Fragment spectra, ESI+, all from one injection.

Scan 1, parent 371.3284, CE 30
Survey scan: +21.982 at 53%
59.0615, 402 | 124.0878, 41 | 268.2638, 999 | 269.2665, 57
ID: Low-mass fragments fit 59.0615 C2H7N2+. No confident formula. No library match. tR 12.8 min.

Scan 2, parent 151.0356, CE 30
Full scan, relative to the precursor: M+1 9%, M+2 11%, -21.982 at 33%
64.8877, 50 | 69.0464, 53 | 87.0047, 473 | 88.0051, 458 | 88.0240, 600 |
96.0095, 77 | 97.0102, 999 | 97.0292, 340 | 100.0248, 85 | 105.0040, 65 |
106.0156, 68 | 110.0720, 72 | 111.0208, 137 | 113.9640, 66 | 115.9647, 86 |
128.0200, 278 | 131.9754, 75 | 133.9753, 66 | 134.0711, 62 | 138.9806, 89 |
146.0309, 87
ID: Low-mass fragments fit 97.0292 C5H5O2+. No confident formula. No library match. tR 12.8 min.

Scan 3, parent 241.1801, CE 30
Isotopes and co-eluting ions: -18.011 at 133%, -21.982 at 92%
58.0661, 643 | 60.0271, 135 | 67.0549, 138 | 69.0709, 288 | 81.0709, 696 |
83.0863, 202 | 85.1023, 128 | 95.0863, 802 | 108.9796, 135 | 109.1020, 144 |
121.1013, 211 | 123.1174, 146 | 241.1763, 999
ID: Low-mass fragments fit 123.1174 C9H15+, 121.1013 C9H13+, 109.1020 C8H13+, 95.0863 C7H11+, 85.1023 C6H13+, 83.0863 C6H11+, 81.0709 C6H9+, 69.0709 C5H9+, 67.0549 C5H7+. No confident formula. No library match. tR 12.8 min.

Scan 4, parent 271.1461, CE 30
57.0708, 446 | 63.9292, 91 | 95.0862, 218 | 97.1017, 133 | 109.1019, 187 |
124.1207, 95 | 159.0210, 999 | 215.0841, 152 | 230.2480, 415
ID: Low-mass fragments fit 109.1019 C8H13+, 97.1017 C7H13+, 95.0862 C7H11+, 57.0708 C4H9+. No confident formula. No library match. tR 12.8 min.

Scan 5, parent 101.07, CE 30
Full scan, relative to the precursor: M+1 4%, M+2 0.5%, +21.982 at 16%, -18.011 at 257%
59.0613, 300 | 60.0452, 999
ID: Low-mass fragments fit 60.0452 C2H6NO+, 59.0613 C2H7N2+. No confident formula. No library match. tR 12.8 min.

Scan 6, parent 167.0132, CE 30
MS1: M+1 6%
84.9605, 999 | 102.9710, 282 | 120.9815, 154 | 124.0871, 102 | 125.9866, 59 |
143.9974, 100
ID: Likely inorganic or metal-containing ion. Confidence 0.80. tR 12.8 min.

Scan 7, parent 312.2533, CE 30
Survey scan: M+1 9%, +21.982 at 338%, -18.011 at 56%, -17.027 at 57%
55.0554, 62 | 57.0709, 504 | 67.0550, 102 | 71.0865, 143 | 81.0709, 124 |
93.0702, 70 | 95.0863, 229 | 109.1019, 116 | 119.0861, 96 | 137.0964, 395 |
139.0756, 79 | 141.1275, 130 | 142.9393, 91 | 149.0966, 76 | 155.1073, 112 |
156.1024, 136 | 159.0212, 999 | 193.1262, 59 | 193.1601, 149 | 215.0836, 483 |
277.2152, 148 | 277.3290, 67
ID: Low-mass fragments fit 109.1019 C8H13+, 95.0863 C7H11+, 93.0702 C7H9+, 81.0709 C6H9+, 71.0865 C5H11+, 67.0550 C5H7+, 57.0709 C4H9+, 55.0554 C4H7+. No confident formula. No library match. tR 12.8 min.

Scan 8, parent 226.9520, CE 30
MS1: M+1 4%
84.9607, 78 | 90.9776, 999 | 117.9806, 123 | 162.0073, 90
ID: Likely inorganic or metal-containing ion. Confidence 0.80. tR 12.8 min.

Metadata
Organism or sample type: Zea mays
Mass spectrometer: Thermo Q Exactive Orbitrap
Sample metadata: method: positive mode; treatment: control temperature (normal day / normal night); material: Maize kernel; time: 16 days after pollination; chromatography: Reversed phase; ACE Excel 2 C18-PFP (100 x 2.1mm, 2um)
Project: 2014 Biotron Experiment Metabolites
Accession: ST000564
